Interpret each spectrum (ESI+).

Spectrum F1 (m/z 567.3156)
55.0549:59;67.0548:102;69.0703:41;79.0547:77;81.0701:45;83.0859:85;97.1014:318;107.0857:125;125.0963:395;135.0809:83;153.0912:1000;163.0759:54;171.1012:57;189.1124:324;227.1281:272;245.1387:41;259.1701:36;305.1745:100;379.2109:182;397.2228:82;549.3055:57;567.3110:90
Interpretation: Best ion formula, uncertain: C30H47O10+. This ion alone may not settle the call. Eluted at 4.7 min.

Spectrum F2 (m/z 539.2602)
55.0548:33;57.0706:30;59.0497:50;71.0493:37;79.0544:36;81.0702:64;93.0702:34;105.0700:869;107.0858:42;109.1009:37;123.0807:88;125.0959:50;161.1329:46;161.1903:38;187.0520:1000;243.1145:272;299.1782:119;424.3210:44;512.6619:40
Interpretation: By mass alone: 123.0807 C8H11O+, 105.0700 C8H9+, 81.0702 C6H9+. Eluted at 4.8 min.

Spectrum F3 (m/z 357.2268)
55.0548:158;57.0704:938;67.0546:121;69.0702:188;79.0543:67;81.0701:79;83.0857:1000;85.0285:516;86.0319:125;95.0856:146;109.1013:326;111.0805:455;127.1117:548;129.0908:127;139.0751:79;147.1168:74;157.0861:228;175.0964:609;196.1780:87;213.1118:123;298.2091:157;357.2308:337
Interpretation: Best ion formula, uncertain: C19H33O6+. Eluted at 4.8 min.

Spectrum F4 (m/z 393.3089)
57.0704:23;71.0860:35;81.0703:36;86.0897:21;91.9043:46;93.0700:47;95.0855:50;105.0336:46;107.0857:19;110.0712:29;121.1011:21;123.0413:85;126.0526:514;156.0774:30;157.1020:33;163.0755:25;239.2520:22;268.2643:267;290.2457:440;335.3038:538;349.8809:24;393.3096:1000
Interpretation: [M+Na]+ of C21H42N2O3; probably Myristamidopropyl betaine, CCCCCCCCCCCCCC(=O)NCCC[N+](C)(C)CC(=O)[O-] or a near isomer. Likely class: Carboxylic acids and derivatives. Eluted at 4.8 min.
Chance of each structure for C21H42N2O3 [M+Na]+: Myristamidopropyl betaine, CCCCCCCCCCCCCC(=O)NCCC[N+](C)(C)CC(=O)[O-] (0.72); none of these (0.28)

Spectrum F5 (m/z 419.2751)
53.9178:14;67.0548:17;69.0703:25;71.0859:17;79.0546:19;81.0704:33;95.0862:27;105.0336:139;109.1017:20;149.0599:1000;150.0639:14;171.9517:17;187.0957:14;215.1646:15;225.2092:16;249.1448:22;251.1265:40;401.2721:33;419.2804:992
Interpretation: Candidate ion formulas, none certain: C20H39N2O7+ 0.37. Eluted at 4.9 min.

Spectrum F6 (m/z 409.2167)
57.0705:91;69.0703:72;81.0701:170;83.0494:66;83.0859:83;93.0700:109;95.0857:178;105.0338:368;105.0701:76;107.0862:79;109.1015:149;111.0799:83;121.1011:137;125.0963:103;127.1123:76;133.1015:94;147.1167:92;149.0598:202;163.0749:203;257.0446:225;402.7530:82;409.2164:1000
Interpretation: By mass alone: 109.1015 C8H13+, 95.0857 C7H11+, 81.0701 C6H9+. Eluted at 4.9 min.

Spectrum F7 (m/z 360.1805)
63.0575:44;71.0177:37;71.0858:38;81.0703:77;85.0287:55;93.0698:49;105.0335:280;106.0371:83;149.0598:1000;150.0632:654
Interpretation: Main product ions: 149.0598 C9H9O2+, 105.0335 C7H5O+. Best ion formula, uncertain: C20H26NO5+. Eluted at 4.9 min.

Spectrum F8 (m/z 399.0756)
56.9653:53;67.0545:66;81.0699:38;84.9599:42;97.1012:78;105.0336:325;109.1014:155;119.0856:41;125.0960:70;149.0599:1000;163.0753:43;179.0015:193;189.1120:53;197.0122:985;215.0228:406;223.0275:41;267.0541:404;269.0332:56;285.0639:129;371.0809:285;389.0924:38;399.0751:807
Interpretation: Mass differences fit CO to 371.0809. By mass alone: 125.0960 C8H13O+, 109.1014 C8H13+, 97.1012 C7H13+. Candidate ion formulas, none certain: C17H19O9S+ 0.28. Eluted at 4.9 min.

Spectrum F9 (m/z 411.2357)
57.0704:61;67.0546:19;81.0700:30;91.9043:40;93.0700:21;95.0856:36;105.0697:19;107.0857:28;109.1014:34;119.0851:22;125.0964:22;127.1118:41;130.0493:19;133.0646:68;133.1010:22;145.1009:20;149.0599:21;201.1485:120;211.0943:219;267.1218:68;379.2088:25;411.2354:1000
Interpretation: Mass differences fit CH4O to 379.2088. Assigned ions: 211.0943 C9H16NaO4+, 201.1485 C11H21O3+. Best ion formula, uncertain: C20H36NaO7+. Eluted at 4.9 min.

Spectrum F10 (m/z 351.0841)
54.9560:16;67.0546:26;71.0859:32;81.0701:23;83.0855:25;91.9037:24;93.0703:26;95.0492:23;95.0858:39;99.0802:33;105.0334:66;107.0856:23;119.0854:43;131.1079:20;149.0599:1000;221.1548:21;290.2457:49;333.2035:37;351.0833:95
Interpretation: Main product ions: 149.0599 C9H9O2+, 119.0854 C9H11+, 105.0334 C7H5O+. Best ion formula, uncertain: C18H16NaO6+. Eluted at 4.9 min.

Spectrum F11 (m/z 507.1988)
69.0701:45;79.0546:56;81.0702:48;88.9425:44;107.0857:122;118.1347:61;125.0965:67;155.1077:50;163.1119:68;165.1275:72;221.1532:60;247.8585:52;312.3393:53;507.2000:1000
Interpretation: Best ion formula, uncertain: C27H32NaO8+. This ion alone may not settle the call. Eluted at 4.9 min.

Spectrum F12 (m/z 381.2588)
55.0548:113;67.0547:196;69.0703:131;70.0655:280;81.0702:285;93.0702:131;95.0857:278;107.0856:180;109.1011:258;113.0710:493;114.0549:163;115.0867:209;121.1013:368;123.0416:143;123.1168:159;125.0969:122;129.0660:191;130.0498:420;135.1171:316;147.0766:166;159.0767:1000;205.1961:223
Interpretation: By mass alone: 159.0767 C6H11N2O3+, 130.0498 C5H8NO3+, 113.0710 C5H9N2O+. Eluted at 5.0 min.

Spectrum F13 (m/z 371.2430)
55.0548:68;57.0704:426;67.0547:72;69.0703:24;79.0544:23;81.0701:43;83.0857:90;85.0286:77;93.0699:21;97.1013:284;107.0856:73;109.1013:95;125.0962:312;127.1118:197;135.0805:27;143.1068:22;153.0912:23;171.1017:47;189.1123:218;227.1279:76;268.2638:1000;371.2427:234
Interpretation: Main product ions: 189.1123 C9H17O4+, 127.1118 C8H15O+, 125.0962 C8H13O+, 109.1013 C8H13+, 97.1013 C7H13+, 57.0704 C4H9+. Best ion formula, uncertain: C20H35O6+. Eluted at 5.0 min.

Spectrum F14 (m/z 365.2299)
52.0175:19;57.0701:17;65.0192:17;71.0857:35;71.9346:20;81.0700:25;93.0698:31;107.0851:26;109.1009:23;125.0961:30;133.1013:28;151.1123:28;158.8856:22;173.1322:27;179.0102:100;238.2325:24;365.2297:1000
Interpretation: Best ion formula, uncertain: C19H34NaO5+. A better scan would help confirm this. Eluted at 5.1 min.

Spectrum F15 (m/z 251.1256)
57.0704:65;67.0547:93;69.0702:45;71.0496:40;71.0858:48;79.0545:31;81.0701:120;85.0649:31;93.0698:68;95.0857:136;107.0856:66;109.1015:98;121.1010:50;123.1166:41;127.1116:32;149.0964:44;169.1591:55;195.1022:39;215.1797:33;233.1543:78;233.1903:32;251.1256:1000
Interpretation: C12H20NaO4+; most likely C12H20O4 as [M+Na]+. No structure assigned. Eluted at 5.1 min.

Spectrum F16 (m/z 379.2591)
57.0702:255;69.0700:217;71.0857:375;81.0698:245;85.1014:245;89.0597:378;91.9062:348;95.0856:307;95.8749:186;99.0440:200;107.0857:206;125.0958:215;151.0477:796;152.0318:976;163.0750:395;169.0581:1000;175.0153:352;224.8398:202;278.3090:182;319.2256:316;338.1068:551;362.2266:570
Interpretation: By mass alone: 95.0856 C7H11+, 89.0597 C4H9O2+, 71.0857 C5H11+. Often a marker: 89.0597 (polyethylene glycol unit); isomers are possible. Eluted at 5.1 min.

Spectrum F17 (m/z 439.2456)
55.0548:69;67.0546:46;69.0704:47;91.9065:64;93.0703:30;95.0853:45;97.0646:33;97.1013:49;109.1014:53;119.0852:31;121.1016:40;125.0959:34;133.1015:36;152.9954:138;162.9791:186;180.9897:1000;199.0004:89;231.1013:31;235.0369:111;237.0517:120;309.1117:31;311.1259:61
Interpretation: C20H40O8P+; most likely C20H39O8P as [M+H]+. No structure assigned. Eluted at 5.1 min.
Chance of each structure for C20H39O8P [M+H]+: CCCCOC(=O)C(CC(=O)OCCCCO)P(=O)(OCCCC)OCCCC (in silico) (0.12); CCCCOC(=O)C(CC(=O)OCC(O)CC)P(=O)(OCCCC)OCCCC (in silico) (0.03); none of these (0.85)

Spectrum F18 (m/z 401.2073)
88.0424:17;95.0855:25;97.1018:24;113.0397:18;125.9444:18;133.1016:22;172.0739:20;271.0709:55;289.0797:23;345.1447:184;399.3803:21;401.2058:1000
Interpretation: Mass differences fit C4H8 to 345.1447. Best ion formula, uncertain: C22H29N2O5+. This ion alone may not settle the call. Eluted at 5.1 min.

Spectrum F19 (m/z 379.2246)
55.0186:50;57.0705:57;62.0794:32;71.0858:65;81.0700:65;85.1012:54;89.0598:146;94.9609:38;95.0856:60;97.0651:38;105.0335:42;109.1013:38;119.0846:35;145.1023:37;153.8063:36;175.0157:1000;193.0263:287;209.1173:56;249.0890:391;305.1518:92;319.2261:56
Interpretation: By mass alone: 89.0598 C4H9O2+, 81.0700 C6H9+, 71.0858 C5H11+. Candidate ion formulas, none certain: C18H36O6P+ 0.32. Eluted at 5.1 min.

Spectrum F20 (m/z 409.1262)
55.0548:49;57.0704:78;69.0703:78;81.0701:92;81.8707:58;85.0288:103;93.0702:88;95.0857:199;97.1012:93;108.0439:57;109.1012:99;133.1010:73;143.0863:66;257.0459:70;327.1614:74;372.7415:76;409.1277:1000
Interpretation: Best ion formula, uncertain: C21H22NaO7+. Eluted at 5.2 min.

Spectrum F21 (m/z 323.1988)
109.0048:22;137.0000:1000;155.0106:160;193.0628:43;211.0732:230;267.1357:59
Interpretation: Peaks explained: 267.1357 C11H24O5P+, 211.0732 C7H16O5P+, 155.0106 C3H8O5P+, 137.0000 C3H6O4P+. Likely butyl 3-dibutoxyphosphorylpropanoate, CCCCOC(=O)CCP(=O)(OCCCC)OCCCC (C15H31O5P, [M+H]+). Likely class: Organic phosphonic acids and derivatives. Eluted at 5.2 min.
Chance of each structure for C15H31O5P [M+H]+: butyl 3-dibutoxyphosphorylpropanoate, CCCCOC(=O)CCP(=O)(OCCCC)OCCCC (0.73); none of these (0.27)

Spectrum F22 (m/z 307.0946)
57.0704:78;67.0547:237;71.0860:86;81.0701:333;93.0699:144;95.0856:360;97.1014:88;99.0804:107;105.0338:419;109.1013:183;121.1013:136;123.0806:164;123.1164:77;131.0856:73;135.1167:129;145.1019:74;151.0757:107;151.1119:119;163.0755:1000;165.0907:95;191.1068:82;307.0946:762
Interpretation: Main product ions: 163.0755 C10H11O2+, 105.0338 C7H5O+. C17H16NaO4+; most likely C17H16O4 as [M+Na]+. No structure assigned. Eluted at 5.2 min.
Chance of each structure for C17H16O4 [M+Na]+: CC(COC(=O)c1ccccc1)OC(=O)c1ccccc1 (0.47); 3-benzoyloxypropyl benzoate, O=C(OCCCOC(=O)c1ccccc1)c1ccccc1 (0.14); none of these (0.39)

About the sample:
Species: Homo sapiens
MS platform: Q Exactive
Extract: ethanol-water (1:1)
Clinical group: Staphylococcus aureus device infection
Method: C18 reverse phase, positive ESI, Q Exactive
Treatment: bacteriophage therapy with antibiotics
Material: skin swab
Time: day 3
Dataset: Bacteriophage
